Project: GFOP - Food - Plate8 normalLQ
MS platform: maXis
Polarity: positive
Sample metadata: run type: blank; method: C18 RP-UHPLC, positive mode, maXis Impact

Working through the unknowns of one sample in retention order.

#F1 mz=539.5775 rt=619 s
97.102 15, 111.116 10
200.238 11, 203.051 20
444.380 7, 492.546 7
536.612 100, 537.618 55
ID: By mass alone: 111.116 C8H15+, 97.102 C7H13+. Formula: undetermined. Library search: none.

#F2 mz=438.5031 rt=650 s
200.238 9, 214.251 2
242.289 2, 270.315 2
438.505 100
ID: Ion formula probably C30H64N+. Class: Organonitrogen compounds.
Annotated peaks: 438.505 precursor | 270.315 C18H40N+ | 200.238 C13H30N+

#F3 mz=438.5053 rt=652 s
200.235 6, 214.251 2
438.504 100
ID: Ion formula probably C30H64N+. A better scan would help confirm this.

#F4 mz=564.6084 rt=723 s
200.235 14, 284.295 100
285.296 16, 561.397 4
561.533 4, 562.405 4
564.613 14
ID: Ion formula probably C38H78NO+.
Annotated peaks: 564.613 precursor | 284.295 C18H38NO+

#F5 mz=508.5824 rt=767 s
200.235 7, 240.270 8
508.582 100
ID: Ion formula probably C35H74N+.
Annotated peaks: 508.582 precursor | 240.270 C16H34N+
